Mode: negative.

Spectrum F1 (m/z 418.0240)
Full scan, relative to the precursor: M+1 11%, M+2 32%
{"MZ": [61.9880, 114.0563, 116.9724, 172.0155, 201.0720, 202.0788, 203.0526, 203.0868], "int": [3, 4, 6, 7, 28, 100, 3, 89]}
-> Formula candidates: C10H18N3O9P2S-, score 0.20. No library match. Eluted at 195 s. Energy setting: 40.

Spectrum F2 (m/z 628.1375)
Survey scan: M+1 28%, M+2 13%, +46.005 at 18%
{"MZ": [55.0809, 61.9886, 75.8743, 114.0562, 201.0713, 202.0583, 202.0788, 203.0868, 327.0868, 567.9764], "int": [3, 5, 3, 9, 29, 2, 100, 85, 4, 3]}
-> By mass alone: 114.0562 C5H8NO2-. Formula candidates: C33H27NO10P-, score 0.52; C22H30NO20-, score 0.44. The first would be C33H28NO10P as [M-H]-. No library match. Eluted at 197 s. Energy setting: 40.

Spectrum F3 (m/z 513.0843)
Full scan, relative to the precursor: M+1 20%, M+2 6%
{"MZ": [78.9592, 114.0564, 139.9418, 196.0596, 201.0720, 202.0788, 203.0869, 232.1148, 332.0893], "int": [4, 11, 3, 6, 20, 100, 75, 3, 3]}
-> Probably not a sample metabolite as such: copper adduct ion, CuC17H28N3O9S-. Estimated probability 0.64. Eluted at 197 s. Energy setting: 40.

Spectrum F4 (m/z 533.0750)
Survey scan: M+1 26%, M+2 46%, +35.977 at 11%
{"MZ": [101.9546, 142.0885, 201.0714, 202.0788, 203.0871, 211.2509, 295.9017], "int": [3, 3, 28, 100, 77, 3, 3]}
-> Formula candidates: C24H21O12S-, score 0.14; C27H18ClN2O8-, score 0.13. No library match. Eluted at 197 s. Energy setting: 40.

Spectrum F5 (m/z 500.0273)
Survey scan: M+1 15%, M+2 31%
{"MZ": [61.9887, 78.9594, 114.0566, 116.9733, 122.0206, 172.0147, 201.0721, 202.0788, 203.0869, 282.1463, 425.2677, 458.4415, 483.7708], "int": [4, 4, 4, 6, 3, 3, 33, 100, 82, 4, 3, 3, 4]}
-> Probably not a sample metabolite as such: copper adduct ion, CuC16H23NO11S-. Estimated probability 0.57. Eluted at 197 s. Energy setting: 40.

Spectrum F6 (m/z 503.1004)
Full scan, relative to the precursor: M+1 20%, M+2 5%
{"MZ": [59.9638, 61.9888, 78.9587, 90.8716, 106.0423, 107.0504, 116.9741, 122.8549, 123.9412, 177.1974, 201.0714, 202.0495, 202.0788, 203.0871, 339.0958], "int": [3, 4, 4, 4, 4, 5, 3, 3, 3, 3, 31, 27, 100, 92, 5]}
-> Probably not a sample metabolite as such: copper adduct ion, CuC18H32O10S-. Estimated probability 0.61. Eluted at 198 s. Energy setting: 40.

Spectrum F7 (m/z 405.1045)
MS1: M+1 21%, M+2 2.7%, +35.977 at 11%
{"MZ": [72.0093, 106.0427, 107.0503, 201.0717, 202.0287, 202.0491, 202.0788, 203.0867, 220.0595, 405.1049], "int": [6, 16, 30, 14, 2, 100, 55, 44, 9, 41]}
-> Possibly a dimer of the ion at 202.0491. By mass alone: 107.0503 C7H7O-, 72.0093 C2H2NO2-. Formula: undetermined. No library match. Eluted at 199 s. Energy setting: 40.

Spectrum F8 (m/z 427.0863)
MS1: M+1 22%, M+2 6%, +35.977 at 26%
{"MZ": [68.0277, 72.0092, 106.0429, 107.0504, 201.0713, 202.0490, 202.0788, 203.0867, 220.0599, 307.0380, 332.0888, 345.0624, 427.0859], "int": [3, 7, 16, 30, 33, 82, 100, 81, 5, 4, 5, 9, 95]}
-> Probably not a sample metabolite as such: copper adduct ion, CuC10H26N3O11-. Estimated probability 0.65. Eluted at 199 s. Energy setting: 40.

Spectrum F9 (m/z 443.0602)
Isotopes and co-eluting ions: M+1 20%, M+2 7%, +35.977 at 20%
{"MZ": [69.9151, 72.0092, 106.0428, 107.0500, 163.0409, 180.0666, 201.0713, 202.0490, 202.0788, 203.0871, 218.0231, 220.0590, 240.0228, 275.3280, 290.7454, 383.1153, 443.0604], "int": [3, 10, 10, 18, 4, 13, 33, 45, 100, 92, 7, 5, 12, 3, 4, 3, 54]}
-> By mass alone: 107.0500 C7H7O-, 72.0092 C2H2NO2-. Formula: undetermined. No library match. Eluted at 199 s. Energy setting: 40.

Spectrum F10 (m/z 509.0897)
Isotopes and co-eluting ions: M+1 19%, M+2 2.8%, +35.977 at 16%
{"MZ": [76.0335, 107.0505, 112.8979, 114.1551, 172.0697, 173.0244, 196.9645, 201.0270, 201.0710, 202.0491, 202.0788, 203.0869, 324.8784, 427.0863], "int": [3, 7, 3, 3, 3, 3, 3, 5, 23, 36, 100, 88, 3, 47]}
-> By mass alone: 107.0505 C7H7O-. Formula candidates: C25H16F3N4O3S-, score 0.27. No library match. Eluted at 199 s. Energy setting: 40.

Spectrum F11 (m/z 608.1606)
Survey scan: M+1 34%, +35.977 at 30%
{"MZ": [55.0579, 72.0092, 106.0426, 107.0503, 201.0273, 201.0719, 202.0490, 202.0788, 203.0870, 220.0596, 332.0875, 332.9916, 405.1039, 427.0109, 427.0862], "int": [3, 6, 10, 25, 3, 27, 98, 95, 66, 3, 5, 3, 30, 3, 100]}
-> By mass alone: 107.0503 C7H7O-, 72.0092 C2H2NO2-. Formula: undetermined. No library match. Eluted at 200 s. Energy setting: 40.

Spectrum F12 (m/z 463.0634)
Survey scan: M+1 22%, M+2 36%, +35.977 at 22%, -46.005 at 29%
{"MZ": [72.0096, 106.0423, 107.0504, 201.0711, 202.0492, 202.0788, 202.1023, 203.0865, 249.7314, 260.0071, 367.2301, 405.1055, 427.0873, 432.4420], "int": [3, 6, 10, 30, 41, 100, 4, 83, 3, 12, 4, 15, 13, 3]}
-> Mass differences fit HCl to 427.0873. By mass alone: 107.0504 C7H7O-. Formula candidates: C23H16ClN4O3S-, score 0.19. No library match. Eluted at 200 s. Energy setting: 40.

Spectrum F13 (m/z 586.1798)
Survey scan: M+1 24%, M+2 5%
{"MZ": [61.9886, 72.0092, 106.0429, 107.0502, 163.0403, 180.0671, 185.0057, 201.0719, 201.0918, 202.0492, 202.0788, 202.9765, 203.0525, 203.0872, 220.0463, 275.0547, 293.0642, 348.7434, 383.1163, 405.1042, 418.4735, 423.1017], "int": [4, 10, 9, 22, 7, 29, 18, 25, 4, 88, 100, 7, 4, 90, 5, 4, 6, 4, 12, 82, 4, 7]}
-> By mass alone: 107.0502 C7H7O-, 72.0092 C2H2NO2-. Formula: undetermined. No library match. Eluted at 200 s. Energy setting: 40.

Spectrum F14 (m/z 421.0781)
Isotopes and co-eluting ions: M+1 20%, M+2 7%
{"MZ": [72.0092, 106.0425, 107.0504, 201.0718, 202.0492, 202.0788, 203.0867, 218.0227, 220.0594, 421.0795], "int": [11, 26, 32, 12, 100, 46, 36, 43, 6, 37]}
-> By mass alone: 107.0504 C7H7O-, 72.0092 C2H2NO2-. Formula: undetermined. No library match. Eluted at 201 s. Energy setting: 40.

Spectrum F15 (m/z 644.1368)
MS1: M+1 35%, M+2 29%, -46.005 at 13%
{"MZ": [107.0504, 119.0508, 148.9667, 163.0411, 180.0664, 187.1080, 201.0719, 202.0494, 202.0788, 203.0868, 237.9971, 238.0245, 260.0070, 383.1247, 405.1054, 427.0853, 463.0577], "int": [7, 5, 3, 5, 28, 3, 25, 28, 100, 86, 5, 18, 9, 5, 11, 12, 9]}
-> By mass alone: 107.0504 C7H7O-. Formula: undetermined. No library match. Eluted at 201 s. Energy setting: 40.

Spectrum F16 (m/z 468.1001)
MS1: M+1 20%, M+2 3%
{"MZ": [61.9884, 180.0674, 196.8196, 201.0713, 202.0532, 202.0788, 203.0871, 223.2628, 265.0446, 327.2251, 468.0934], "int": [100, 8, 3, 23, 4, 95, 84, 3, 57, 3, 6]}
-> Formula candidates: C19H23N3O7PS-, score 0.43. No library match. Eluted at 201 s. Energy setting: 40.

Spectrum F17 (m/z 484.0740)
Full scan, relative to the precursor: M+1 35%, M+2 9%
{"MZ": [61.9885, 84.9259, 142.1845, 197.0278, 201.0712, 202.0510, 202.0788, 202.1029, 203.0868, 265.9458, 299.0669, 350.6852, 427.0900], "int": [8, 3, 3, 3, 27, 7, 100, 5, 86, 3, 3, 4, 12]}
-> Formula candidates: C23H19ClN3O5S-, score 0.13. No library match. Eluted at 201 s. Energy setting: 50.

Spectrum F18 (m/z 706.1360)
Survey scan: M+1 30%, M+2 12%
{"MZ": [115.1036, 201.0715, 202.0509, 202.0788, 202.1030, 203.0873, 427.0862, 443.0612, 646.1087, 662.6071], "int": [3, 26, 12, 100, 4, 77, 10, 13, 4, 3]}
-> Formula candidates: C41H24NO11-, score 0.17. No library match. Eluted at 202 s. Energy setting: 40.

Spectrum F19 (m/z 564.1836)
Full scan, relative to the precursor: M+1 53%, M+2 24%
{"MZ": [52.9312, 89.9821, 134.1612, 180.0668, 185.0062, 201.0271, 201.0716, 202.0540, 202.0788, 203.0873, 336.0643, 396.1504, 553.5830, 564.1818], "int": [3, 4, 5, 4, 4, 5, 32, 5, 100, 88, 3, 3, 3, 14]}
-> Formula: undetermined. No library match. Eluted at 202 s. Energy setting: 40.

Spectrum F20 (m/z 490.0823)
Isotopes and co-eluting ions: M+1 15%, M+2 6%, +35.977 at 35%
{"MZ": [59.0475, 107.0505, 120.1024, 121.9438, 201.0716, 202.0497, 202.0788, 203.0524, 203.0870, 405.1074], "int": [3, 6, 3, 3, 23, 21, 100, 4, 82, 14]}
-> By mass alone: 107.0505 C7H7O-. Formula: undetermined. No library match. Eluted at 203 s. Energy setting: 40.

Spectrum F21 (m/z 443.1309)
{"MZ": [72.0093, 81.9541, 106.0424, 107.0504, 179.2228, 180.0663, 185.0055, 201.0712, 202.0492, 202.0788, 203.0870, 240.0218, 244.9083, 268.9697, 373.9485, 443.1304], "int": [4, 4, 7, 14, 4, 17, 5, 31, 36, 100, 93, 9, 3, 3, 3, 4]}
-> Probably not a sample metabolite as such: copper adduct ion, CuC12H32N2O11-. Estimated probability 0.55. The spectrum may be mixed. Eluted at 203 s. Energy setting: 40.

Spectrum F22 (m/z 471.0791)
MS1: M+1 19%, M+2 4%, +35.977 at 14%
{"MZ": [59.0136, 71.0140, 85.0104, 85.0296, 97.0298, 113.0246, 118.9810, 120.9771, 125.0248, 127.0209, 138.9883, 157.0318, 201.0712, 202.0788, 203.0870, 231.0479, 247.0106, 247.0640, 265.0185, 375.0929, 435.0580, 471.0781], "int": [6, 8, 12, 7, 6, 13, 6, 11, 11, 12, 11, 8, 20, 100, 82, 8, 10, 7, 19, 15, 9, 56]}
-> By mass alone: 125.0248 C6H5O3-, 113.0246 C5H5O3-, 97.0298 C5H5O2-, 85.0296 C4H5O2-, 71.0140 C3H3O2-, 59.0136 C2H3O2-. Formula: undetermined. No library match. Eluted at 207 s. Energy setting: 40.

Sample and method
Mass spectrometer: Thermo Orbitrap Exploris 120
This injection: run type: pooled QC; material: Tumor cells; chromatography: HILIC; Atlantis Premier BEH Z-HILIC Column (2.1 × 100 mm, 1.7 μm)
Data set: Metabolic Flux Analysis of Glycolysis and the Pentose Phosphate Pathway Using U-¹³C-Glucose Stable Isotope Tracing in Wild-type and sgTIGAR HT-29 Cl.16E Cells
Accession: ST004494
